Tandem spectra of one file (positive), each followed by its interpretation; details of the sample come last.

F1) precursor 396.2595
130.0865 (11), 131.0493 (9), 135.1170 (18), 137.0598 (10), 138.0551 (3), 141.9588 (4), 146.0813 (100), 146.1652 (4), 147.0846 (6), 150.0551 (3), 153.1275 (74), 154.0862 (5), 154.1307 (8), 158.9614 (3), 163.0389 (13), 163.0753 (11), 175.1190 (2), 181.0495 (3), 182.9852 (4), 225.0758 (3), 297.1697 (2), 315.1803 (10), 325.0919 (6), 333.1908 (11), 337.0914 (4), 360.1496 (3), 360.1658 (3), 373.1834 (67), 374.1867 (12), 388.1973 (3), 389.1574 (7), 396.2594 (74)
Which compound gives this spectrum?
Ion formula probably C18H38NO8+. A better scan would help confirm this.
Annotated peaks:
- 396.2594 C18H38NO8+ (precursor)
- 333.1908 C16H29O7+ (loss of C2H9NO)
- 315.1803 C16H27O6+ (loss of C2H11NO2)
- 163.0753 C10H11O2+
- 163.0389 C9H7O3+
- 154.0862 C8H12NO2+
- 153.1275 C10H17O+
- 137.0598 C8H9O2+
- 135.1170 C10H15+
- 131.0493 C9H7O+

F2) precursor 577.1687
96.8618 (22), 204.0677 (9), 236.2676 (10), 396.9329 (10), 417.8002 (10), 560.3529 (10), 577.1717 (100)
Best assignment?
Composition C26H34KO12+; not identified further. This ion alone may not settle the call.

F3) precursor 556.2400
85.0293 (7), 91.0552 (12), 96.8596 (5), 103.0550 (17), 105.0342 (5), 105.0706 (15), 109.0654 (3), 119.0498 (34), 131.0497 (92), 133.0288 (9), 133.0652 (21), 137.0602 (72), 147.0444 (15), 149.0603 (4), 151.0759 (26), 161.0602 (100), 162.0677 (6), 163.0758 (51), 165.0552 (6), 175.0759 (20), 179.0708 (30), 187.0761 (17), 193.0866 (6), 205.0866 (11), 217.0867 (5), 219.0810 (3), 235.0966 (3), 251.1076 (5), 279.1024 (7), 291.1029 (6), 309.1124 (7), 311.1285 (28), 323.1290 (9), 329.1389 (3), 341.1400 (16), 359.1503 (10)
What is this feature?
[M+NH4]+ of C26H34O12; a weak lead is COc1cc(C(OC2OC(CO)C(O)C(O)C2O)C(CO)Oc2ccc(C=CCO)cc2OC)ccc1O or something close to it.
Annotated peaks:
- 359.1503 C20H23O6+ (loss of C6H15NO6)
- 291.1029 C19H15O3+
- 279.1024 C18H15O3+
- 251.1076 C17H15O2+
- 217.0867 C13H13O3+
- 205.0866 C12H13O3+
- 193.0866 C11H13O3+
- 187.0761 C12H11O2+
- 179.0708 C10H11O3+
- 175.0759 C11H11O2+
- 165.0552 C9H9O3+
- 163.0758 C10H11O2+
- 161.0602 C10H9O2+
- 151.0759 C9H11O2+
- 147.0444 C9H7O2+
- 137.0602 C8H9O2+
- 133.0652 C9H9O+
- 133.0288 C8H5O2+
- 131.0497 C9H7O+
- 119.0498 C8H7O+
- 105.0706 C8H9+
- 105.0342 C7H5O+
- 103.0550 C8H7+
- 91.0552 C7H7+
- 85.0293 C4H5O2+
Chance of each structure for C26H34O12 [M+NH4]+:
- Citrusin A, COc1cc(C=CCO)ccc1OC(CO)C(O)c1ccc(OC2OC(CO)C(O)C(O)C2O)c(OC)c1, p=0.30
- COc1ccc(C(OC2OC(CO)C(O)C(O)C2O)C(CO)Oc2ccc(C=CCO)cc2OC)cc1O, p=0.13
- COc1cc(C(OC2OC(CO)C(O)C(O)C2O)C(CO)Oc2ccc(C=CCO)cc2OC)ccc1O, p=0.11
- COc1cc(C(O)C(CO)Oc2ccc(C=CCOC3OC(CO)C(O)C(O)C3O)cc2OC)ccc1O, p=0.07
- COc1cc(C(O)C(COC2OC(CO)C(O)C(O)C2O)Oc2ccc(C=CCO)cc2OC)ccc1O, p=0.07
- something else, p=0.32

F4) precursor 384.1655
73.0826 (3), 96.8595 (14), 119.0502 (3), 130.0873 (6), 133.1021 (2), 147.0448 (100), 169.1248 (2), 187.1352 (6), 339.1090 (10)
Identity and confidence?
Ion formula probably C18H26NO8+. This ion alone may not settle the call.
Annotated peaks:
- 339.1090 C16H19O8+ (loss of C2H7N)
- 147.0448 C9H7O2+
- 130.0873 C6H12NO2+

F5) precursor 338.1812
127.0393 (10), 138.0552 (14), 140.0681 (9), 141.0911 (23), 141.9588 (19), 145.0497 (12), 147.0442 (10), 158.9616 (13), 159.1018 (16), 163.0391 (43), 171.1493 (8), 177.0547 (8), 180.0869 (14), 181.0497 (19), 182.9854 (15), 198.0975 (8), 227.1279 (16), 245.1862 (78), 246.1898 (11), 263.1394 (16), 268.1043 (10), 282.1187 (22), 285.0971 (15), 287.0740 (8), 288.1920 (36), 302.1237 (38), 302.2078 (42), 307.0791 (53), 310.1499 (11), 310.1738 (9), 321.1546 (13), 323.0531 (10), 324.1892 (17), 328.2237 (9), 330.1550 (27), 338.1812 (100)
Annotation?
Neutral losses: C4H8 to 282.1187.

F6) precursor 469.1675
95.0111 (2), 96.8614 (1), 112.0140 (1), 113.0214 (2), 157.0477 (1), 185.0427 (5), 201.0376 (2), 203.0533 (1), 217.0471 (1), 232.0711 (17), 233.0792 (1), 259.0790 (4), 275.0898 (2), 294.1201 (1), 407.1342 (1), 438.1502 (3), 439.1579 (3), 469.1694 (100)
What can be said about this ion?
[M+Na]+ of C20H30O11; a weak lead is COc1cc(C=CCO)cc(OC)c1OC(CO)COC1OC(CO)C(O)C(O)C1O or something close to it. Likely class: Organooxygen compounds.
Annotated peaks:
- 469.1694 C20H30NaO11+ (precursor)
- 439.1579 C19H28NaO10+ (loss of CH2O)
- 438.1502 C19H27NaO10+•
- 275.0898 C13H16NaO5+ (loss of C7H14O6)
- 259.0790 C9H16NaO7+
- 233.0792 C11H14NaO4+
- 232.0711 C11H13NaO4+•
- 203.0533 C6H12NaO6+
- 201.0376 C6H10NaO6+
- 185.0427 C6H10NaO5+
- 157.0477 C5H10NaO4+
- 113.0214 C3H6NaO3+
- 95.0111 C3H4NaO2+
Chance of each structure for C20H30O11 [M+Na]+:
- COc1cc(C=CCO)cc(OC)c1OC(CO)COC1OC(CO)C(O)C(O)C1O, p=0.65
- something else, p=0.35

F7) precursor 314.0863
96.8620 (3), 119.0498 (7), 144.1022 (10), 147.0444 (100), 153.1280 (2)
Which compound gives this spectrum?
Ion formula probably C13H16NO8+. Likely class: Cinnamic acids and derivatives.
Annotated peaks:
- 147.0444 C9H7O2+ (loss of C4H9NO6)
- 119.0498 C8H7O+ (loss of C5H9NO7)

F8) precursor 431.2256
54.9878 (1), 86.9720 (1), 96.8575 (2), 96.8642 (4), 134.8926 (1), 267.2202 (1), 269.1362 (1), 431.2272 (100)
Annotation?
Composition C19H36NaO9+; not identified further. This ion alone may not settle the call.

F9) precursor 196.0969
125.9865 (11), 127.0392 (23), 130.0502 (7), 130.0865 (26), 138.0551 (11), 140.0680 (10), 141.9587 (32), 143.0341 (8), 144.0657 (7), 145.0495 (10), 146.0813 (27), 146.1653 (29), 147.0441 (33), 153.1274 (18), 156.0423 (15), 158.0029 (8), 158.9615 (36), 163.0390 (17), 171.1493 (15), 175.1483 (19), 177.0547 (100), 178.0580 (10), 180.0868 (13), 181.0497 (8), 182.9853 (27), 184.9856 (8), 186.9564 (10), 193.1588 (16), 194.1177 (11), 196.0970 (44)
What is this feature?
Ion formula probably C10H14NO3+. Some main peaks are unassigned, so the spectrum may be mixed.

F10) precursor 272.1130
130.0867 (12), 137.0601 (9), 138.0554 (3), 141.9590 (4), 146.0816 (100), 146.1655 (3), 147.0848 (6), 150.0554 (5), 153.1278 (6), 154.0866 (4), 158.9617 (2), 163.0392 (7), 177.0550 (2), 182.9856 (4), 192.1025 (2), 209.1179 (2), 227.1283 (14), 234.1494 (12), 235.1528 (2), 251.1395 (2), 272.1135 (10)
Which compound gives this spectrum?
Ion formula probably C12H18NO6+.
Annotated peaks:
- 272.1135 C12H18NO6+ (precursor)
- 163.0392 C9H7O3+ (loss of C3H11NO3)
- 154.0866 C8H12NO2+ (loss of C4H6O4)
- 153.1278 C10H17O+ (loss of C2HNO5)
- 150.0554 C8H8NO2+ (loss of C4H10O4)
- 146.0816 C6H12NO3+ (loss of C6H6O3)
- 137.0601 C8H9O2+ (loss of C4H9NO4)
- 130.0867 C6H12NO2+ (loss of C6H6O4)

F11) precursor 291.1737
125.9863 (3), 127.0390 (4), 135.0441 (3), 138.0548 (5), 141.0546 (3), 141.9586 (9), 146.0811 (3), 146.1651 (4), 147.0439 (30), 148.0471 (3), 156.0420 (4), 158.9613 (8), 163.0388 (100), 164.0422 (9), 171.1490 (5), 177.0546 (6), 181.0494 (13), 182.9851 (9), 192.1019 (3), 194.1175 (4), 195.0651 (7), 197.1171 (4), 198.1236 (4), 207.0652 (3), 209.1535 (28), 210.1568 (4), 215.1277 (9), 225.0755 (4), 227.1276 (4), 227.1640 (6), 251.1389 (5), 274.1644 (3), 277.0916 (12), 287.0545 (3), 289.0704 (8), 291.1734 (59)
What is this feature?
Composition C13H27N2O3S+; not identified further. A better scan would help confirm this. Some main peaks are unassigned, so the spectrum may be mixed.

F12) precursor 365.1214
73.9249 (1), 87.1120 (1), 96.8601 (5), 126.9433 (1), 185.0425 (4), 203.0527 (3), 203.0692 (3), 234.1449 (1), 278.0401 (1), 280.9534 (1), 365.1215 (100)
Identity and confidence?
Ion formula probably C16H22NaO8+.
Annotated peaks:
- 365.1215 C16H22NaO8+ (precursor)
- 278.0401 C11H11NaO7+•
- 203.0692 C10H12NaO3+ (loss of C6H10O5)
- 203.0527 C6H12NaO6+ (loss of C10H10O2)
- 185.0425 C6H10NaO5+ (loss of C10H12O3)
Chance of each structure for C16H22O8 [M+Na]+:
- CC1=CCC2C(C=O)=COC(OC3OC(CO)C(O)C(O)C3O)C12, p=0.15
- C=C1CCC2C(C=O)=COC(OC3OC(CO)C(O)C(O)C3O)C12, p=0.09
- Myzodendrone, CC(=O)CCc1ccc(O)c(OC2OC(CO)C(O)C(O)C2O)c1, p=0.05
- something else, p=0.71

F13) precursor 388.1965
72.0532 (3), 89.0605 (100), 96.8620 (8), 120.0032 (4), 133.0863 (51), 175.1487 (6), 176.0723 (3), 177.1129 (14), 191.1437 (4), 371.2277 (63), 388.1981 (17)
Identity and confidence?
Ion formula probably C18H30NO8+.
Annotated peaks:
- 388.1981 C18H30NO8+ (precursor)
- 191.1437 C13H19O+ (loss of C5H11NO7)
- 177.1129 C8H17O4+
- 175.1487 C13H19+
- 133.0863 C6H13O3+
- 89.0605 C4H9O2+

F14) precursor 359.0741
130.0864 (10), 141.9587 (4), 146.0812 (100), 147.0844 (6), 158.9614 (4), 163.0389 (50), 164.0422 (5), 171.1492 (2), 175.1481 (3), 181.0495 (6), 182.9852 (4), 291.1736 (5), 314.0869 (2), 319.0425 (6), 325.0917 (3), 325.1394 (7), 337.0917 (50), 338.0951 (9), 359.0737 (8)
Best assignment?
Composition C16H16NaO8+; not identified further. This ion alone may not settle the call. Some main peaks are unassigned, so the spectrum may be mixed.

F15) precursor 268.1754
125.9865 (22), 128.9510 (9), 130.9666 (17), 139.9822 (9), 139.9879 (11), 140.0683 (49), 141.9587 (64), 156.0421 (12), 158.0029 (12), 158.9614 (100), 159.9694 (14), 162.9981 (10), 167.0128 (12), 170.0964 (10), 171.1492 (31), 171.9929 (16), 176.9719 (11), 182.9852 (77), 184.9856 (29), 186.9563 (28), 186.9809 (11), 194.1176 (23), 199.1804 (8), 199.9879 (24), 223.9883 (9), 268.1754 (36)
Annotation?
Composition C11H26NO6+; not identified further. A better scan would help confirm this. Some main peaks are unassigned, so the spectrum may be mixed.

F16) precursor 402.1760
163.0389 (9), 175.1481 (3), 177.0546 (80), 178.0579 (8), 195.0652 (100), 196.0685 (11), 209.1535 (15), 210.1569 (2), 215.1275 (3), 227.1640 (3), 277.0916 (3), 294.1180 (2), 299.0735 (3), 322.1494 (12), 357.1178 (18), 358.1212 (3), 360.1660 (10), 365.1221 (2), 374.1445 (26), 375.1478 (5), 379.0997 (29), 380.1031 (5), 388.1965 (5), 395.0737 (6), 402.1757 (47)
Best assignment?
Ion formula probably C18H28NO9+. A better scan would help confirm this.
